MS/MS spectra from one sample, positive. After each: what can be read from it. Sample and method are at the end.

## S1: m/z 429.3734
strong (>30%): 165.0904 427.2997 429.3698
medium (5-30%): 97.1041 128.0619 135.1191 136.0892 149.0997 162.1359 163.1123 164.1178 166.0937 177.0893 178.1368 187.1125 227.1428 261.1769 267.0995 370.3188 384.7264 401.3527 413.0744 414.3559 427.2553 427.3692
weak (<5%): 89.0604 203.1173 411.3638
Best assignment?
Composition C29H49O2+; not identified further. tR 8.2 min.

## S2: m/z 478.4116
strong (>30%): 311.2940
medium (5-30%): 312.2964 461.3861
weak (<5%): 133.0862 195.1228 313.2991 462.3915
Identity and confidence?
Composition C26H56NO6+; not identified further. Much of the strong signal is not assigned to this ion. tR 8.1 min.

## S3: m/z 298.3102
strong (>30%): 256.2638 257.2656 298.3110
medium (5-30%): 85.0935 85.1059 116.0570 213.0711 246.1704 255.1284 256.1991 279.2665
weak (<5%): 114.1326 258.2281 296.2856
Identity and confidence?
Likely formula C19H39NO ([M+H]+, ion C19H40NO+). A better scan would help confirm this. tR 7.8 min.
Structure candidates for C19H39NO [M+H]+, most likely first: Hexadecanoic acid propylamide, CCCCCCCCCCCCCCCC(=O)NCCC, p=29%; Palmitoylisopropylamide, CCCCCCCCCCCCCCCC(=O)NC(C)C, p=4%; something else, p=67%
Annotated peaks: 256.2638 = C16H34NO+ loss of C3H6; 298.3110 = C19H40NO+ (precursor)

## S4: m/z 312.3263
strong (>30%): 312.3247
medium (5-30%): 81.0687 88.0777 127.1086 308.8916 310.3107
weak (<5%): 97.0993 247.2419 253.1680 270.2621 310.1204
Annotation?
Ion formula probably C20H42NO+. tR 8.1 min.

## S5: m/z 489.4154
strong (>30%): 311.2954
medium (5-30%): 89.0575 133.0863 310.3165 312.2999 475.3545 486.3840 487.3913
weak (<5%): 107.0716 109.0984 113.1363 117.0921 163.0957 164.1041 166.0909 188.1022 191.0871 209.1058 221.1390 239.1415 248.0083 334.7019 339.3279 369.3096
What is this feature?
Ion formula probably C28H57O6+. tR 8.0 min.
Structure candidates, most likely first: 2-[2-[2-(2-ethoxyethoxy)ethoxy]ethoxy]ethyl octadecanoate, CCCCCCCCCCCCCCCCCC(=O)OCCOCCOCCOCCOCC as [M+H]+, p=20%; hexadecyl 4-[2-[2-(2-ethoxyethoxy)ethoxy]ethoxy]butanoate, CCCCCCCCCCCCCCCCOC(=O)CCCOCCOCCOCCOCC as [M+H]+, p=6%; CCCCCCCCC=CCCCCCCCCOCCOCCOCCOCCOCCO as [M+H]+, p=5%; CCCCCCCCC(CCCCCC)COC(=O)CCCOCCOCCOCCOCC as [M+H]+, p=4%; CCCCCCCCCCCCCCCCOCCOCCOCCOCCOCCOCCO as [M+H-H2O]+, p=4%; something else, p=61%
Annotated peaks: 311.2954 = C20H39O2+ loss of C8H18O4

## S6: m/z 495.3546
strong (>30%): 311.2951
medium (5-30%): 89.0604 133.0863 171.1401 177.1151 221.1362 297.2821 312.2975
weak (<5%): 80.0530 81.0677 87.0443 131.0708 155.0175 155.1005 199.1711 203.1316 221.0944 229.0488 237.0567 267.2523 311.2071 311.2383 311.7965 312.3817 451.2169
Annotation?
Ion formula probably C24H52N2O6P+. A better scan would help confirm this. tR 7.8 min.
Annotated peaks: 87.0443 = C4H7O2+; 311.2951 = C20H39O2+ loss of C4H13N2O4P

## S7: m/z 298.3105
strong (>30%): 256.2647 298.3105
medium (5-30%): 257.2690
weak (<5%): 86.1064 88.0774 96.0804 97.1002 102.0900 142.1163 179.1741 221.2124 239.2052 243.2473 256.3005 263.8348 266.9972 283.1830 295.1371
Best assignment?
Composition C19H40NO+; not identified further. A better scan would help confirm this. tR 7.9 min.

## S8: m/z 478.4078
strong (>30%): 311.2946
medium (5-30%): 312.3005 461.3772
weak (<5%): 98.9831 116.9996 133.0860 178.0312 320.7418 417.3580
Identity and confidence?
Composition C26H56NO6+; not identified further. Much of the strong signal is not assigned to this ion. tR 8.2 min.

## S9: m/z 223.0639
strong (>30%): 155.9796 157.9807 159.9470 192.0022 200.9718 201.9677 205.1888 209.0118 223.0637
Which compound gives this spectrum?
Ion formula probably C9H19S3+. A better scan would help confirm this. Much of the strong signal is not assigned to this ion. tR 8.1 min.

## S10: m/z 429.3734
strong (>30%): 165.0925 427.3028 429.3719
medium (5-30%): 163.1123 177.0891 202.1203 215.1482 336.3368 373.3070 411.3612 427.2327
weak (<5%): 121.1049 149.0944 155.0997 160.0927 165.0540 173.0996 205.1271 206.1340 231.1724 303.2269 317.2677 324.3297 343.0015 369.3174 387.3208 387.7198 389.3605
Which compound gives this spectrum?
Composition C29H49O2+; not identified further. tR 8.3 min.

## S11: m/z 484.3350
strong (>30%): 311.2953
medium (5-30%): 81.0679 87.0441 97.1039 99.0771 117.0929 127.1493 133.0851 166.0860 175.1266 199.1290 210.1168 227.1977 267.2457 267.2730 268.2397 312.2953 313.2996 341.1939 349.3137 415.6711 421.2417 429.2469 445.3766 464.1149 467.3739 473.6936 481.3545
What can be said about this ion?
Fragments with one fitting formula: 87.0441 C4H7O2+. tR 7.9 min.

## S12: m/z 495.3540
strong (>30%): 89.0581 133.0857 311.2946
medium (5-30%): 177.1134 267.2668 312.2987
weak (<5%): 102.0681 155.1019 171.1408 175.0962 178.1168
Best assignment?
Ion formula probably C24H52N2O6P+. A better scan would help confirm this. tR 7.9 min.
Annotated peaks: 267.2668 = C18H35O+; 311.2946 = C20H39O2+ loss of C4H13N2O4P

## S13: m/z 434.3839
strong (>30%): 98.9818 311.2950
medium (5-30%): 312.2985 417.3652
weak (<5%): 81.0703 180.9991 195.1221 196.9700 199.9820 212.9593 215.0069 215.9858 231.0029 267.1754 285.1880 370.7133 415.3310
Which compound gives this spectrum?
Composition C24H52NO5+; not identified further. Much of the strong signal is not assigned to this ion. tR 8.2 min.

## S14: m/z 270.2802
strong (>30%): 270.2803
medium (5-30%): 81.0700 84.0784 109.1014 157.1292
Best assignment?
Ion formula probably C17H36NO+. tR 8.1 min.
Annotated peaks: 81.0700 = C6H9+ loss of C11H27NO; 109.1014 = C8H13+ loss of C9H23NO; 270.2803 = C17H36NO+ (precursor)

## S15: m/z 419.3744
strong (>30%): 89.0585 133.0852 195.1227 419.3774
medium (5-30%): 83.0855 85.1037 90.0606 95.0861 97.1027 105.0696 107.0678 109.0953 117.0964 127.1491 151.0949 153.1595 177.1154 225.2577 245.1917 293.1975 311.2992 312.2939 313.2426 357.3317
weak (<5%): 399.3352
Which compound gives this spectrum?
Tentative formulas, best first: C24H51O5+ (44% of fragment height). Fragments with one fitting formula: 105.0696 C8H9+, 95.0861 C7H11+, 89.0585 C4H9O2+, 83.0855 C6H11+. tR 7.9 min.

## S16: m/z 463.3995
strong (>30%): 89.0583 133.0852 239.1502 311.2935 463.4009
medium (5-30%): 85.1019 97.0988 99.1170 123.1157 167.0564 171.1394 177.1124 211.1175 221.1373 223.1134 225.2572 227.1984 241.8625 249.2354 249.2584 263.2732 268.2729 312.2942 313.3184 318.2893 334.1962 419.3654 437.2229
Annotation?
Ion formula probably C26H55O6+. A better scan would help confirm this. tR 7.9 min.

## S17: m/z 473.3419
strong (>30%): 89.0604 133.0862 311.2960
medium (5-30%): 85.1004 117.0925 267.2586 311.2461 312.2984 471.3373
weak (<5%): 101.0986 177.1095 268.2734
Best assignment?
Fragments with one fitting formula: 89.0604 C4H9O2+, 85.1004 C6H13+. tR 7.9 min.

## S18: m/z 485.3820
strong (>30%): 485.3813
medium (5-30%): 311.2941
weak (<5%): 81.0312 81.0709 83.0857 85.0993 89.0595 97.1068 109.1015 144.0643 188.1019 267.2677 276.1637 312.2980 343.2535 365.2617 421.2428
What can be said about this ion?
Ion formula probably C28H53O6+. A better scan would help confirm this. tR 7.9 min.
Structure candidates for C28H52O6 [M+H]+, most likely first: C=C(C)C(=O)OCCOCCOCCOC(=O)CCCCCCCCCCCCCCCCC, p=20%; something else, p=80%
Annotated peaks: 267.2677 = C18H35O+; 311.2941 = C20H39O2+ loss of C8H14O4; 485.3813 = C28H53O6+ (precursor)

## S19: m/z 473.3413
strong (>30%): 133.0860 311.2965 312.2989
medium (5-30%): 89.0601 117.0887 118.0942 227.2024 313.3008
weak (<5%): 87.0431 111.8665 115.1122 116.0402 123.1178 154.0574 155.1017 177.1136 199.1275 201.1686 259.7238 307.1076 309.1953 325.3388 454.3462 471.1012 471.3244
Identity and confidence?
Fragments with one fitting formula: 89.0601 C4H9O2+. tR 7.9 min.

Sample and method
Sample origin: Homo sapiens
Instrument: maXis
Study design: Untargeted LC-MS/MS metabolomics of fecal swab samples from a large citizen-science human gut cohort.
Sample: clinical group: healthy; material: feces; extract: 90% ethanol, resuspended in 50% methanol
Study: AmericanGut3K dataset
